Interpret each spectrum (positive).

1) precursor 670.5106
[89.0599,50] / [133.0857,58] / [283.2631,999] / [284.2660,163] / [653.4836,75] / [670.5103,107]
Main product ions: 653.4836 C34H69O11+, 283.2631 C18H35O2+, 133.0857 C6H13O3+. Likely CCCCCCCCCCCCCCCC(=O)OCCOCCOCCOCCOCCOCCOCCOCCOCCO or a close isomer (C34H68O11, [M+NH4]+). Likely class: Fatty Acyls. Confidence 0.71. Retention 6.4 min.
Chance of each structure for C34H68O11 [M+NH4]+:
0.71 CCCCCCCCCCCCCCCC(=O)OCCOCCOCCOCCOCCOCCOCCOCCOCCO
0.29 none of these

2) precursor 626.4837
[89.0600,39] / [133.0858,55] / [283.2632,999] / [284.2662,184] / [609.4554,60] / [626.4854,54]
Fragment formulas: 609.4554 C32H65O10+, 283.2632 C18H35O2+, 133.0858 C6H13O3+. Tentatively CCCCCCCCCCCCCCCC(=O)OCCOCCOCCOCCOCCOCCOCCOCCO or a related isomer (C32H64O10, [M+NH4]+). Likely class: Fatty Acyls. Confidence 0.52. Retention 6.4 min.
Chance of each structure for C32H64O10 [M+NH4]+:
0.40 CCCCCCCCCCCCCCCC(=O)OCCOCCOCCOCCOCCOCCOCCOCCO
0.60 none of these

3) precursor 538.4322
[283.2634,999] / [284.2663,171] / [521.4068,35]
Likely CCCCCCCCCCCCCCCC(=O)OCCOCCOCCOCCOCCOCCO or a close isomer (C28H56O8, [M+NH4]+). Likely class: Fatty Acyls. Confidence 0.72. Retention 6.4 min.
Chance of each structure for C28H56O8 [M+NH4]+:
0.72 CCCCCCCCCCCCCCCC(=O)OCCOCCOCCOCCOCCOCCO
0.28 none of these

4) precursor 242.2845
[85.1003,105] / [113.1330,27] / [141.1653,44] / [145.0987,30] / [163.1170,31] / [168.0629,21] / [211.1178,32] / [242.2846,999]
The ion is C16H36N+. Retention 6.6 min.

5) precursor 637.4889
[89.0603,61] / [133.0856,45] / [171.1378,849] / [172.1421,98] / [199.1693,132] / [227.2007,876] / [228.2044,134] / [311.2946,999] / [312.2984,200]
Peaks explained: 311.2946 C20H39O2+, 227.2007 C14H27O2+, 171.1378 C10H19O2+. Tentatively CCCCCCCCCCCCCCCCCC(=O)OCCOCCOCCOCCOCCOCCOCCOCCO or a related isomer (C34H68O10, [M+H]+). Likely class: Fatty Acyls. Confidence 0.52. Retention 7.1 min.
Chance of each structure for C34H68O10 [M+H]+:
0.40 CCCCCCCCCCCCCCCCCC(=O)OCCOCCOCCOCCOCCOCCOCCOCCO
0.07 CCCCCCCCCCCC(=O)OCCOCCOCCOCCOCCOCCOCCOCCOCCCCCC
0.03 CC(C)CCCCCCCCCCCCCCC(=O)OCCOCCOCCOCCOCCOCCOCCOCCO
0.50 none of these

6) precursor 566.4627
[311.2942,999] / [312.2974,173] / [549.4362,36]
Likely CCCCCCCCCCCCCCCCCC(=O)OCCOCCOCCOCCOCCOCCO or a close isomer (C30H60O8, [M+NH4]+). Likely class: Fatty Acyls. Confidence 0.72. Retention 7.2 min.
Chance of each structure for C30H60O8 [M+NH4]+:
0.72 CCCCCCCCCCCCCCCCCC(=O)OCCOCCOCCOCCOCCOCCO
0.28 none of these

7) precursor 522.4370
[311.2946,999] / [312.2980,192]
The ion is C28H60NO7+. Some main peaks are unassigned, so the spectrum may be mixed. Retention 7.2 min.

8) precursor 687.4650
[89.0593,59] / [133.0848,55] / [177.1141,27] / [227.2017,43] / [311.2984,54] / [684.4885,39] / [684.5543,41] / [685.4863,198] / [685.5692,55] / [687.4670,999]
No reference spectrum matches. No confident formula. Low-mass fragments fit 89.0593 C4H9O2+. Retention 7.4 min.

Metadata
Organism: Homo sapiens
MS platform: maXis
Preparation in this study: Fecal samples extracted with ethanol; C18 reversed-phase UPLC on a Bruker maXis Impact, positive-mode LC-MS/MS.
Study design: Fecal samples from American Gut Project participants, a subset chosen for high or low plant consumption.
Sample: extract: ethanol; material: feces; method: C18 RP-UPLC, Bruker maXis Impact, positive mode
Project: AGP high/low plant consumption subset
Repository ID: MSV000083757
